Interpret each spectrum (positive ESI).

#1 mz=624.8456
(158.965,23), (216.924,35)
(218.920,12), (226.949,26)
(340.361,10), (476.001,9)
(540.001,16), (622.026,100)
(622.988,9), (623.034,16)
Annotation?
Reads as inorganic or metal-containing ion. A better scan would help confirm this. (p = 0.76). tR 576 s.

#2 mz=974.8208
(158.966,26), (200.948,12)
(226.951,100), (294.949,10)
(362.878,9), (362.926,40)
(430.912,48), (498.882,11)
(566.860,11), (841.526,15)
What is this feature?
Best ion formula, uncertain: C63H108NO6+. A better scan would help confirm this. Some main peaks are unassigned, so the spectrum may be mixed. tR 582 s.

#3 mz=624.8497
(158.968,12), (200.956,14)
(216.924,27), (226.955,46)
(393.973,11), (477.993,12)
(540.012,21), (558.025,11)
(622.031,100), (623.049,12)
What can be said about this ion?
Reads as inorganic or metal-containing ion. A better scan would help confirm this. (p = 0.63). tR 574 s.

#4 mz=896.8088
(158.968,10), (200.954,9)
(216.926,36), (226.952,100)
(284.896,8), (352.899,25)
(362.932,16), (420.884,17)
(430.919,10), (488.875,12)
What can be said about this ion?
Likely salt cluster ion: C11H13N2O26Na10K2+. (p = 0.59). tR 579 s.

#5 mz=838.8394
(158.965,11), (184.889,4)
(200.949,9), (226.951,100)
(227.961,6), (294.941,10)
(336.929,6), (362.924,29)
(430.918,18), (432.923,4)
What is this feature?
Likely salt cluster ion: C12H8O20F6Na11+. (p = 0.89). tR 571 s.

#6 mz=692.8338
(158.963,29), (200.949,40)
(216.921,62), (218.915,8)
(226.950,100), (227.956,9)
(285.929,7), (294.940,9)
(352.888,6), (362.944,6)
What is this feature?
Reads as inorganic or metal-containing ion. (p = 0.80). tR 566 s.

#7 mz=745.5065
(134.997,8), (158.967,9)
(200.955,100), (226.949,19)
(270.981,18), (336.922,37)
(404.922,8), (551.347,7) C26H52N2O8P+
(685.432,32), (686.439,14) C36H65NO9P+ (C3H9N lost)
Identity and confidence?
Best ion formula, uncertain: C39H74N2O9P+. A better scan would help confirm this. (p = 0.50). tR 589 s.

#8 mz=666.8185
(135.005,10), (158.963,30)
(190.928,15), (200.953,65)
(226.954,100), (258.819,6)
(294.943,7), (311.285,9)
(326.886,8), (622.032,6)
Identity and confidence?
Reads as inorganic or metal-containing ion. (p = 0.80). tR 574 s.

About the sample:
Source given for the study: animalia
MS platform: maXis
Preparation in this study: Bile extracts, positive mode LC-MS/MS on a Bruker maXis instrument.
Material: bile
Method: positive mode LC-MS/MS, maXis
Project: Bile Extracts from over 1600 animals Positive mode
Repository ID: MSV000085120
